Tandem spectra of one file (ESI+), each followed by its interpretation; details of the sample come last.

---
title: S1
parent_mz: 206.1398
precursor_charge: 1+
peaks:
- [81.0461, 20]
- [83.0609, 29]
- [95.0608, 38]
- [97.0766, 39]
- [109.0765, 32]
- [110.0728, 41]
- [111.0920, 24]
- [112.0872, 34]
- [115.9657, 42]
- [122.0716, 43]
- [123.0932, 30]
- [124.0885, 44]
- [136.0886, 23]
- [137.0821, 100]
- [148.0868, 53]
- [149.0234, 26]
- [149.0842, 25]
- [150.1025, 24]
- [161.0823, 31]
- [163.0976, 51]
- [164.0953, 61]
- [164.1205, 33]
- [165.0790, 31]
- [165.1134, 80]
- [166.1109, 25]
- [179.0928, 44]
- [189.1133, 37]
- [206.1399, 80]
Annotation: Tentative composition C10H16N5+. Elutes at 392 s.

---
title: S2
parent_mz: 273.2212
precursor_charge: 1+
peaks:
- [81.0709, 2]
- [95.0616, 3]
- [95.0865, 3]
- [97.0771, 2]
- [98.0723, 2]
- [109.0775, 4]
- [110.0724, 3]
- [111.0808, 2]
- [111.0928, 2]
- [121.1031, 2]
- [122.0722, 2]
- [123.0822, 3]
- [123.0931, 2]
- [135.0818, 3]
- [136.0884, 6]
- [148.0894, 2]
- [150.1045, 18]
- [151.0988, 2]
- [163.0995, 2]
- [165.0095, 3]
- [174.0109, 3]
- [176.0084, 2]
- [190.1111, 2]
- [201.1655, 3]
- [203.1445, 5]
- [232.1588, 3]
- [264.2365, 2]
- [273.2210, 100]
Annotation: Tentative composition C19H29O+. This scan alone may not settle the call. Elutes at 392 s.

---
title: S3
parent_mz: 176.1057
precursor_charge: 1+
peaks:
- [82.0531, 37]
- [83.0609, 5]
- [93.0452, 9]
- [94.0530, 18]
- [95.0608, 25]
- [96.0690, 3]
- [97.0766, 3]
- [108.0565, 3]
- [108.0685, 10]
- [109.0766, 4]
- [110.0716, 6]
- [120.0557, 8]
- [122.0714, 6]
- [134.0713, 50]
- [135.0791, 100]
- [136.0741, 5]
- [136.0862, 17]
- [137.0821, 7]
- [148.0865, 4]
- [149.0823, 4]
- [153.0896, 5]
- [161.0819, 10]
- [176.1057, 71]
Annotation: Fragments with one fitting formula: 137.0821 C6H9N4+, 134.0713 C7H8N3+, 122.0714 C6H8N3+, 120.0557 C6H6N3+, 110.0716 C5H8N3+. No confident formula. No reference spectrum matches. Elutes at 395 s.

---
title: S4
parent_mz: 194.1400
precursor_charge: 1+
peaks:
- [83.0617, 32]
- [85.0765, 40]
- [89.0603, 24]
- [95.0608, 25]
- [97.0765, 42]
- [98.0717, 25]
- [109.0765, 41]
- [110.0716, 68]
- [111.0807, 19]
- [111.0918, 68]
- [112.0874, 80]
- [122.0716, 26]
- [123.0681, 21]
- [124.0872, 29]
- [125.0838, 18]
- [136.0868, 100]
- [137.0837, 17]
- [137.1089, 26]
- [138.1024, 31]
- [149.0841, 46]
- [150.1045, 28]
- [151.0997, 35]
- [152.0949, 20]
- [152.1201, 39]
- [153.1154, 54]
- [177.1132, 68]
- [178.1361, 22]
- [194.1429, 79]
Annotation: Losses from the precursor: NH3 to 177.1132. Formula candidates: C9H16N5+ (score 0.86, explains 68%). If right, neutral C9H15N5, [M+H]+. Assuming C9H16N5+: fragments: 138.1024 C7H12N3+, 136.0868 C7H10N3+, 124.0872 C6H10N3+, 122.0716 C6H8N3+, 112.0874 C5H10N3+, 111.0918 C6H11N2+, 110.0716 C5H8N3+, 109.0765 C6H9N2+, 98.0717 C4H8N3+, 97.0765 C5H9N2+, 95.0608 C5H7N2+, 85.0765 C4H9N2+. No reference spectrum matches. Elutes at 396 s.

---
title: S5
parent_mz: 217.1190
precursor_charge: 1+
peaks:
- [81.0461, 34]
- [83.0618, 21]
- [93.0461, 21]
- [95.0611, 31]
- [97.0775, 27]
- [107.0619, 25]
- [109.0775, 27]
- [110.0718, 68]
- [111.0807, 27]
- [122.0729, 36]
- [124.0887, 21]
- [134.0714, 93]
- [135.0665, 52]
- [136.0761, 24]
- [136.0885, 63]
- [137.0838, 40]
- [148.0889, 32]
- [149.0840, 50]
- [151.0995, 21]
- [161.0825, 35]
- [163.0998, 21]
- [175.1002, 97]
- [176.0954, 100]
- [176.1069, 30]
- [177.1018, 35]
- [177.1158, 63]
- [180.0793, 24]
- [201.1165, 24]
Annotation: Fragments with one fitting formula: 161.0825 C8H9N4+, 134.0714 C7H8N3+, 111.0807 C7H11O+, 110.0718 C5H8N3+, 95.0611 C5H7N2+. No confident formula. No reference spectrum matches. Elutes at 396 s.

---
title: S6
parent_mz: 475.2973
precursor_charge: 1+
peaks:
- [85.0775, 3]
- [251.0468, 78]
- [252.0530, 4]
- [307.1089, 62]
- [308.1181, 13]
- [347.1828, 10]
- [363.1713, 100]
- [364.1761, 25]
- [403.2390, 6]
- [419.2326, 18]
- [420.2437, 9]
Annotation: C28H44O4P+; most likely C28H43O4P as [M+H]+. No structure assigned. Likely class: Organic phosphoric acids and derivatives. Estimated probability 0.90. Elutes at 397 s.
Chance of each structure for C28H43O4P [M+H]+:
bis(2,4-ditert-butylphenyl) hydrogen phosphate, CC(C)(C)c1ccc(OP(=O)(O)Oc2ccc(C(C)(C)C)cc2C(C)(C)C)c(C(C)(C)C)c1: 0.30
bis(2,6-ditert-butylphenyl) hydrogen phosphate, CC(C)(C)c1cccc(C(C)(C)C)c1OP(=O)(O)Oc1c(C(C)(C)C)cccc1C(C)(C)C: 0.07
CC(C)(C)CC(C)(C)c1ccc(OP(=O)(O)Oc2ccc(C(C)(C)CC(C)(C)C)cc2)cc1: 0.04
bis(3,5-ditert-butylphenyl) hydrogen phosphate, CC(C)(C)c1cc(OP(=O)(O)Oc2cc(C(C)(C)C)cc(C(C)(C)C)c2)cc(C(C)(C)C)c1: 0.03
something else: 0.56
Annotated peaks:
403.2390 = C24H36O3P+ (loss of C4H8O)
308.1181 = C16H21O4P+•
307.1089 = C16H20O4P+
251.0468 = C12H12O4P+

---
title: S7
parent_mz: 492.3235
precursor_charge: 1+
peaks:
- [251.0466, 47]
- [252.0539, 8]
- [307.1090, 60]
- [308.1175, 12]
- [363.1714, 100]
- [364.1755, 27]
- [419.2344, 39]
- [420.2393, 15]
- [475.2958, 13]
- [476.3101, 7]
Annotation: [M+NH4]+ of C28H43O4P; best candidate, uncertain: bis(2,4-ditert-butylphenyl) hydrogen phosphate, CC(C)(C)c1ccc(OP(=O)(O)Oc2ccc(C(C)(C)C)cc2C(C)(C)C)c(C(C)(C)C)c1. Estimated probability 0.63. Elutes at 397 s.
Chance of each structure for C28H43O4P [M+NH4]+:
bis(2,4-ditert-butylphenyl) hydrogen phosphate, CC(C)(C)c1ccc(OP(=O)(O)Oc2ccc(C(C)(C)C)cc2C(C)(C)C)c(C(C)(C)C)c1: 0.63
bis(2,6-ditert-butylphenyl) hydrogen phosphate, CC(C)(C)c1cccc(C(C)(C)C)c1OP(=O)(O)Oc1c(C(C)(C)C)cccc1C(C)(C)C: 0.04
bis(3,5-ditert-butylphenyl) hydrogen phosphate, CC(C)(C)c1cc(OP(=O)(O)Oc2cc(C(C)(C)C)cc(C(C)(C)C)c2)cc(C(C)(C)C)c1: 0.03
something else: 0.30
Annotated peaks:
419.2344 = C24H36O4P+ (loss of C4H11N)
363.1714 = C20H28O4P+
308.1175 = C16H21O4P+•
307.1090 = C16H20O4P+
251.0466 = C12H12O4P+

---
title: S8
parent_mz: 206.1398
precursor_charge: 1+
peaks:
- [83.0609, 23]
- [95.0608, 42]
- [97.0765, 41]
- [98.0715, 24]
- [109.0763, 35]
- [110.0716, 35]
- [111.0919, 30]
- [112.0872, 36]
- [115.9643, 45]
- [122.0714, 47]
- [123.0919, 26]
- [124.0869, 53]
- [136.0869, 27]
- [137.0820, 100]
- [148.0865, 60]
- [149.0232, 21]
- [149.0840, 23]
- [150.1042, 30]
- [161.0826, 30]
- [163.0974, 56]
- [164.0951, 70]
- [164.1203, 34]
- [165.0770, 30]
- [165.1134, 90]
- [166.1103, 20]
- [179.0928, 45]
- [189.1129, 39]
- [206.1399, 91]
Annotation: Tentative composition C10H16N5+. Estimated probability 0.68. Elutes at 398 s.
Annotated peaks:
206.1399 = C10H16N5+ precursor
189.1129 = C10H13N4+ (loss of NH3)
165.1134 = C8H13N4+ (loss of C2H3N)
163.0974 = C8H11N4+ (loss of C2H5N)
161.0826 = C8H9N4+ (loss of C2H7N)
148.0865 = C8H10N3+ (loss of C2H6N2)
137.0820 = C6H9N4+ (loss of C4H7N)
136.0869 = C7H10N3+ (loss of C3H6N2)
124.0869 = C6H10N3+ (loss of C4H6N2)
122.0714 = C6H8N3+ (loss of C4H8N2)
112.0872 = C5H10N3+ (loss of C5H6N2)
111.0919 = C6H11N2+ (loss of C4H5N3)
110.0716 = C5H8N3+ (loss of C5H8N2)
109.0763 = C6H9N2+ (loss of C4H7N3)
98.0715 = C4H8N3+
97.0765 = C5H9N2+
95.0608 = C5H7N2+
83.0609 = C4H7N2+

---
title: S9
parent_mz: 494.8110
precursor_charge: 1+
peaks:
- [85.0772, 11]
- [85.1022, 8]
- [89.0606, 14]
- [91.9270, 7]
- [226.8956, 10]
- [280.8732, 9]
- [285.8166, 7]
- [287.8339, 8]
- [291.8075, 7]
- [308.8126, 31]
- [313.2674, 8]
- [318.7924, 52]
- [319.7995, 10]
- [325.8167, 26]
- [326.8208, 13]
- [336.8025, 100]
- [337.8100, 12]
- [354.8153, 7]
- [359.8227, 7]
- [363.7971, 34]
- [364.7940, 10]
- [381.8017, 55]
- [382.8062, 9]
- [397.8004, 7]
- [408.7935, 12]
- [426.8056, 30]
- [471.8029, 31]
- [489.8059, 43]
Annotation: Likely inorganic or metal-containing ion. Estimated probability 0.80. Elutes at 400 s.

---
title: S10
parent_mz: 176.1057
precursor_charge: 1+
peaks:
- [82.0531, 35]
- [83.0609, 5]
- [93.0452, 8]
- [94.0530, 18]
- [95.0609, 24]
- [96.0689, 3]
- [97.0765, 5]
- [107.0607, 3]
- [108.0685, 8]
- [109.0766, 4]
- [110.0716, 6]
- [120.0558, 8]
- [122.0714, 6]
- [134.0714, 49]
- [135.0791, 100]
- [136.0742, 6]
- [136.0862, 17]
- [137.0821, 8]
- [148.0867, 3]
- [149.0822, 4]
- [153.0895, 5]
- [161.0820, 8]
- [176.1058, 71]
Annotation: Fragments with one fitting formula: 137.0821 C6H9N4+, 134.0714 C7H8N3+, 122.0714 C6H8N3+, 120.0558 C6H6N3+, 110.0716 C5H8N3+. No confident formula. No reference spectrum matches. Elutes at 401 s.

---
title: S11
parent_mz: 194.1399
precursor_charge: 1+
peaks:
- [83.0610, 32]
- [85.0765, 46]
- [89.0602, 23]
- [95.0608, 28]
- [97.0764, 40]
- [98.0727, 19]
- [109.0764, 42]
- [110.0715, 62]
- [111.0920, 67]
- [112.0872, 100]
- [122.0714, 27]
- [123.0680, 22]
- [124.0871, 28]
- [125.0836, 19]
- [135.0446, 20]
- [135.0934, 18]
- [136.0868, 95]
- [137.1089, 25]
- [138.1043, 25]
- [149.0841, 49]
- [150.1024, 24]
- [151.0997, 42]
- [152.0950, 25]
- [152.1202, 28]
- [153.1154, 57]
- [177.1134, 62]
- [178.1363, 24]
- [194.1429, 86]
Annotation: Losses from the precursor: NH3 to 177.1134. Formula candidates: C9H16N5+ (score 0.85, explains 65%). If right, neutral C9H15N5, [M+H]+. Assuming C9H16N5+: fragments: 150.1024 C8H12N3+, 136.0868 C7H10N3+, 124.0871 C6H10N3+, 122.0714 C6H8N3+, 112.0872 C5H10N3+, 111.0920 C6H11N2+, 110.0715 C5H8N3+, 109.0764 C6H9N2+, 97.0764 C5H9N2+, 95.0608 C5H7N2+, 85.0765 C4H9N2+, 83.0610 C4H7N2+. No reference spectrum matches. Elutes at 401 s.

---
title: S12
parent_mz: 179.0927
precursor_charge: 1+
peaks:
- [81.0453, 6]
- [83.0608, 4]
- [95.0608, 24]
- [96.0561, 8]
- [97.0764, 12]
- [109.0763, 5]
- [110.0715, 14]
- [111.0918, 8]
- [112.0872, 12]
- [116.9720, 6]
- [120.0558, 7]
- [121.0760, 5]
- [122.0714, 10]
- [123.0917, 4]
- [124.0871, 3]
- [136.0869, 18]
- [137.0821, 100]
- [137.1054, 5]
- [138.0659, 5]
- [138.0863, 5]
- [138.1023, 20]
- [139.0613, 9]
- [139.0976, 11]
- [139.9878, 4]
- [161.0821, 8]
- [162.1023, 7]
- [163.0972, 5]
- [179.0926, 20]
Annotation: C8H11N4O+; most likely C8H10N4O as [M+H]+. No structure assigned. Estimated probability 0.83. Elutes at 405 s.
Annotated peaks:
179.0926 = C8H11N4O+ precursor
161.0821 = C8H9N4+ (loss of H2O)
139.0613 = C5H7N4O+ (loss of C3H4)
138.0659 = C6H8N3O+ (loss of C2H3N)
137.0821 = C6H9N4+ (loss of C2H2O)
136.0869 = C7H10N3+ (loss of HNCO)
122.0714 = C6H8N3+ (loss of C2H3NO)
121.0760 = C7H9N2+ (loss of CH2N2O)
120.0558 = C6H6N3+ (loss of C2H5NO)
112.0872 = C5H10N3+ (loss of C3HNO)
111.0918 = C6H11N2+ (loss of C2N2O)
110.0715 = C5H8N3+ (loss of C3H3NO)
109.0763 = C6H9N2+ (loss of C2H2N2O)
97.0764 = C5H9N2+ (loss of C3H2N2O)
96.0561 = C4H6N3+ (loss of C4H5NO)
95.0608 = C5H7N2+ (loss of C3H4N2O)
81.0453 = C4H5N2+ (loss of C4H6N2O)

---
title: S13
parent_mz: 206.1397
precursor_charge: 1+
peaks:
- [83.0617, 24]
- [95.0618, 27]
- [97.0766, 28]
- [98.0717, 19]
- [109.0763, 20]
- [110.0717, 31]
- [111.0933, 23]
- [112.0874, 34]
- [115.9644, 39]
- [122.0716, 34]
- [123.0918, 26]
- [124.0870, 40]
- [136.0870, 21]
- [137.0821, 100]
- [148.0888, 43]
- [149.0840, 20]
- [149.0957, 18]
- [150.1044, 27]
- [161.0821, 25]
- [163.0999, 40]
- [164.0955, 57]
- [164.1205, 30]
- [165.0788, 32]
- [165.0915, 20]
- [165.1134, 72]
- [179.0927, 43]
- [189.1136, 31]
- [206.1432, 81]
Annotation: Losses from the precursor: NH3 to 189.1136, C2H7N to 161.0821. Fragments with one fitting formula: 165.1134 C8H13N4+, 161.0821 C8H9N4+, 137.0821 C6H9N4+, 136.0870 C7H10N3+, 124.0870 C6H10N3+, 122.0716 C6H8N3+, 112.0874 C5H10N3+, 110.0717 C5H8N3+, 109.0763 C6H9N2+, 98.0717 C4H8N3+, 97.0766 C5H9N2+. No confident formula. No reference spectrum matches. Elutes at 406 s.

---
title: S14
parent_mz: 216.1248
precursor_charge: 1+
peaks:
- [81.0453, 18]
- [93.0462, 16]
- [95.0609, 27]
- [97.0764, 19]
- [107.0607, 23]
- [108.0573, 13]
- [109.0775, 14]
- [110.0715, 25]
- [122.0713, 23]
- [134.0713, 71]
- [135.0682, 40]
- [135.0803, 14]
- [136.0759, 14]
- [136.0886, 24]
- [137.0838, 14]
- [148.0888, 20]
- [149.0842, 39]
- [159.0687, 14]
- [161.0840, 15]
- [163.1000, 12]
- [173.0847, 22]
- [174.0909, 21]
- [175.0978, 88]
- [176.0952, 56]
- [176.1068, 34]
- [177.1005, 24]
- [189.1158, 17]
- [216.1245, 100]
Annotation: Tentative composition C11H14N5+. This spectrum alone may not be enough to confirm it. Elutes at 406 s.

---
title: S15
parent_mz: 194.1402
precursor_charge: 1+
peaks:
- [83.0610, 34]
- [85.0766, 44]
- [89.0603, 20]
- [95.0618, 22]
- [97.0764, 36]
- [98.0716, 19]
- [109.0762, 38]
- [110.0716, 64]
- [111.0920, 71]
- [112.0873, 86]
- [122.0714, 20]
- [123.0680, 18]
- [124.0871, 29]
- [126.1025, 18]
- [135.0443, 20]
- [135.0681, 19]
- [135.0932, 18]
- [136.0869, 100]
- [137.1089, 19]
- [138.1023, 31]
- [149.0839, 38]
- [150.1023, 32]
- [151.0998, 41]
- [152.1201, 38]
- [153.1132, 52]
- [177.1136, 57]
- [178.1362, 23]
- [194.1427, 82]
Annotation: Losses from the precursor: NH3 to 177.1136, C2H7N to 149.0839. Formula candidates: C9H16N5+ (score 0.80, explains 75%). If right, neutral C9H15N5, [M+H]+. Assuming C9H16N5+: peaks explained: 153.1132 C7H13N4+, 150.1023 C8H12N3+, 138.1023 C7H12N3+, 136.0869 C7H10N3+, 126.1025 C6H12N3+, 124.0871 C6H10N3+, 122.0714 C6H8N3+, 112.0873 C5H10N3+, 111.0920 C6H11N2+, 110.0716 C5H8N3+, 109.0762 C6H9N2+, 98.0716 C4H8N3+, 97.0764 C5H9N2+, 85.0766 C4H9N2+, 83.0610 C4H7N2+. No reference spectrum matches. Elutes at 407 s.

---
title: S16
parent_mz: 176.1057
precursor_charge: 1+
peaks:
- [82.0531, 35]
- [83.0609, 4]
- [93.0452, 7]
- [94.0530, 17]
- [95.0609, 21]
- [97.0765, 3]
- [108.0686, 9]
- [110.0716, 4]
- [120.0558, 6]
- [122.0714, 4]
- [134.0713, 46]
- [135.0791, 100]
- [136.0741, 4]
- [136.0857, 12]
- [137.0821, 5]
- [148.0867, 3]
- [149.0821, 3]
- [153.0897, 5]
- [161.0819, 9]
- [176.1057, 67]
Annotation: Fragments with one fitting formula: 134.0713 C7H8N3+, 120.0558 C6H6N3+. No confident formula. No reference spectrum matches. Elutes at 408 s.

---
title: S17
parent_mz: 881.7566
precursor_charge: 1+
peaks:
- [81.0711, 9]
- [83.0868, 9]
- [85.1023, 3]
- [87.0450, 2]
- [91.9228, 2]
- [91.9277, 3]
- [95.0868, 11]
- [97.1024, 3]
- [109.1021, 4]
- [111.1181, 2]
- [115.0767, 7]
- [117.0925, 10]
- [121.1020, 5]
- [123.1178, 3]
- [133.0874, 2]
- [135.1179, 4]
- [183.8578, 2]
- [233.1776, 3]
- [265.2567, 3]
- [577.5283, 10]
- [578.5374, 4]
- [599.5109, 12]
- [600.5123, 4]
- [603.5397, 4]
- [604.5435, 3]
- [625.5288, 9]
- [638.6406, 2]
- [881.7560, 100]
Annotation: Ion formula C55H102NaO6+; adduct and structure open. This scan alone may not settle the call. Elutes at 410 s.

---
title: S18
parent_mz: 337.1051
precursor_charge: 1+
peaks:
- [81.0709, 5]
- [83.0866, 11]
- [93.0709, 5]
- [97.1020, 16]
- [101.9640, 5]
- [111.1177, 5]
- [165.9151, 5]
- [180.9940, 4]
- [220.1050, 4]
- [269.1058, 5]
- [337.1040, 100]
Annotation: Tentative composition C18H18NaO5+. This scan alone may not settle the call. Estimated probability 0.75. Elutes at 411 s.
Annotated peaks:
337.1040 = C18H18NaO5+ precursor
97.1020 = C7H13+
93.0709 = C7H9+
83.0866 = C6H11+
81.0709 = C6H9+

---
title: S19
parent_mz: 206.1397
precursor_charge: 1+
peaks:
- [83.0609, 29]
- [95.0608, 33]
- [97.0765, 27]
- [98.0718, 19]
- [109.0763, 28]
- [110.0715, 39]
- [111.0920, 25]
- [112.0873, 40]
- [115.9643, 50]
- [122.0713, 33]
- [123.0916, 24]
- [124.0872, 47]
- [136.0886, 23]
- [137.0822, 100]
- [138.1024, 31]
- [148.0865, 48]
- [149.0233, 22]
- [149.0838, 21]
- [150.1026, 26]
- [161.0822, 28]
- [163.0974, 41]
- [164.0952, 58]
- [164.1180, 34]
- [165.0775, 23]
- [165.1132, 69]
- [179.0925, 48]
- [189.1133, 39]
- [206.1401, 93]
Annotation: Tentative composition C10H16N5+. Estimated probability 0.68. Elutes at 412 s.
Annotated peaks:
206.1401 = C10H16N5+ precursor
189.1133 = C10H13N4+ (loss of NH3)
165.1132 = C8H13N4+ (loss of C2H3N)
164.1180 = C9H14N3+ (loss of CH2N2)
163.0974 = C8H11N4+ (loss of C2H5N)
161.0822 = C8H9N4+ (loss of C2H7N)
150.1026 = C8H12N3+ (loss of C2H4N2)
148.0865 = C8H10N3+ (loss of C2H6N2)
138.1024 = C7H12N3+ (loss of C3H4N2)
137.0822 = C6H9N4+ (loss of C4H7N)
124.0872 = C6H10N3+ (loss of C4H6N2)
122.0713 = C6H8N3+ (loss of C4H8N2)
112.0873 = C5H10N3+ (loss of C5H6N2)
111.0920 = C6H11N2+ (loss of C4H5N3)
110.0715 = C5H8N3+ (loss of C5H8N2)
109.0763 = C6H9N2+ (loss of C4H7N3)
98.0718 = C4H8N3+
97.0765 = C5H9N2+
95.0608 = C5H7N2+
83.0609 = C4H7N2+

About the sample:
Listed for the study as a whole: Homo sapiens, environmental samples
Mass spectrometer: Orbitrap (Q-Exactive)
Preparation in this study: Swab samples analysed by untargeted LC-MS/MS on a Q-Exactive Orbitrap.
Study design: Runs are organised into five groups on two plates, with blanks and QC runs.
Material: swab
Accession: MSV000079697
